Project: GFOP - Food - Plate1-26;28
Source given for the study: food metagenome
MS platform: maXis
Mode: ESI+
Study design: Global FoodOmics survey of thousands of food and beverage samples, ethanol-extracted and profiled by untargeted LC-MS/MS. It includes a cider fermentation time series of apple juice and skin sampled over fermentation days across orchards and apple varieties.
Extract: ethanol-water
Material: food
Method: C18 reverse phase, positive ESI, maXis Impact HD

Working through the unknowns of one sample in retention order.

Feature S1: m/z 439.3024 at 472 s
155.0125 100
183.0406 108
206.1274 56
313.2753 144 C19H37O3+
314.2822 45
379.2846 86 C23H39O4+
436.3130 38
437.2917 63
439.3016 999 C25H43O6+ precursor
Annotation: Ion formula probably C25H43O6+. This ion alone may not settle the call.

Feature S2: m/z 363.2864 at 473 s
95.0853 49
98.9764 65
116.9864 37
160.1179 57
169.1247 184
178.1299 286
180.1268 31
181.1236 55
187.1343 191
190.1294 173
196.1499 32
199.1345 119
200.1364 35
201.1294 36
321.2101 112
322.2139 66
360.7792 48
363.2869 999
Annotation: Composition C21H40NaO3+; not identified further. This ion alone may not settle the call.

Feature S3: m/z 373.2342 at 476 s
95.0486 59 C6H7O+
113.0594 258 C6H9O2+
125.0214 69 C4H6NaO3+
190.1315 38
291.2327 64 C19H31O2+
313.2107 41 C19H30NaO2+
373.2335 999 C21H34NaO4+ precursor
Annotation: Ion C21H34NaO4+, likely [M+Na]+ of C21H34O4; structure open.

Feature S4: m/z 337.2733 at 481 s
79.0525 197
81.0707 584 C6H9+
91.0525 227
93.0708 383 C7H9+
95.0858 999 C7H11+
105.0684 259 C8H9+
107.0864 470 C8H11+
109.0996 380 C8H13+
121.1006 829 C9H13+
123.1164 210 C9H15+
133.1013 476 C10H13+
135.1159 619 C10H15+
147.1155 287 C11H15+
149.1331 278 C11H17+
161.1342 168
163.1481 172 C12H19+
203.0338 549
259.2419 246 C19H31+
Annotation: Ion C21H37O3+, likely [M+H-H2O]+ of C21H38O4; structure open.

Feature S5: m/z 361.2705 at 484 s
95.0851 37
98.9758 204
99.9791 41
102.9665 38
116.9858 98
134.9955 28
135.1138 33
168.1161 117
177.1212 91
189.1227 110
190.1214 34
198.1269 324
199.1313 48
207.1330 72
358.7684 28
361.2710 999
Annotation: Ion formula probably C23H37O3+. This scan alone may not settle the call.

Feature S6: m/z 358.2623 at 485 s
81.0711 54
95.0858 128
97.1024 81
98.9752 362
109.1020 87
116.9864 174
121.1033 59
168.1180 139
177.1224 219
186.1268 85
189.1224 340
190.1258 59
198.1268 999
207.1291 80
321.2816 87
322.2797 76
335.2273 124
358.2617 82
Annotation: Fragments with one fitting formula: 109.1020 C8H13+, 97.1024 C7H13+, 95.0858 C7H11+, 81.0711 C6H9+. Formula: undetermined. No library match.

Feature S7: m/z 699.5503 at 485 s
198.1271 50
358.2617 160
358.7647 75
361.2704 999
362.2744 214
363.2838 61 C21H40NaO3+
Annotation: Ion formula probably C42H76NaO6+.

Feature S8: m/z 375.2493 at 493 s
113.0594 161 C6H9O2+
121.0996 56
375.2495 999 C21H36NaO4+ precursor
Annotation: Ion formula probably C21H36NaO4+. This scan alone may not settle the call.

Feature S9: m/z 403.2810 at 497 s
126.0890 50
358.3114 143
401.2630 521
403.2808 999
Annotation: Composition C23H40NaO4+; not identified further. This ion alone may not settle the call.

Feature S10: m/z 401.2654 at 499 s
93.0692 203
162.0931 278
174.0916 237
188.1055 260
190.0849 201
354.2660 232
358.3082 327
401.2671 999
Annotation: Ion formula probably C23H38NaO4+. This ion alone may not settle the call.

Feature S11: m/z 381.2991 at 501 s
81.0695 413 C6H9+
91.0551 325 C7H7+
93.0700 509 C7H9+
95.0854 685 C7H11+
105.0701 418 C8H9+
107.0855 335 C8H11+
109.1019 536 C8H13+
119.0854 343 C9H11+
121.1007 999 C9H13+
123.1152 312 C9H15+
131.0846 249 C10H11+
133.1014 644 C10H13+
135.1172 701 C10H15+
145.1005 275 C11H13+
147.1158 438 C11H15+
161.1328 239 C12H17+
173.1312 269 C13H17+
175.1486 245 C13H19+
Annotation: Composition C23H41O4+; not identified further. This scan alone may not settle the call.

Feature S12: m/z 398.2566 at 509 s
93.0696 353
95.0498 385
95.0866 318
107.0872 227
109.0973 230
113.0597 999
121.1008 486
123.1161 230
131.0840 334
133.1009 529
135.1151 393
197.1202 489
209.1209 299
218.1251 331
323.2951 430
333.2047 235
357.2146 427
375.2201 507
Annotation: Fragments with one fitting formula: 107.0872 C8H11+, 95.0866 C7H11+. Formula: undetermined. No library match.

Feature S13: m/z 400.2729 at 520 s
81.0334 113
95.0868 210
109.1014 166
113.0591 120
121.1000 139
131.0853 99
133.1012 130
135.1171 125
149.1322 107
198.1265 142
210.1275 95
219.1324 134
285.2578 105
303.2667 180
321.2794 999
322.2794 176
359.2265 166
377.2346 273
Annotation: Fragments with one fitting formula: 135.1171 C10H15+, 109.1014 C8H13+, 95.0868 C7H11+. Formula: undetermined. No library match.

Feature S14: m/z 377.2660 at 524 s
91.0556 12 C7H7+
95.0507 25 C6H7O+
95.0858 15 C7H11+
107.0871 16 C8H11+
109.1002 25
113.0595 221 C6H9O2+
114.0621 23
121.1025 15 C9H13+
125.0199 88 C4H6NaO3+
131.0826 14
133.1007 12 C10H13+
135.1165 14 C10H15+
137.1316 15
161.1299 13
295.2616 108
317.2443 16 C19H34NaO2+
369.2237 15
377.2657 999 C21H38NaO4+ precursor
Annotation: Ion formula probably C21H38NaO4+.
Candidates for C21H38O4 [M+Na]+, with the chance of each: CCCCCCC=CCCCCCCCC(=O)CC(O)COC(C)=O (in silico) (0.13); something else (0.87)
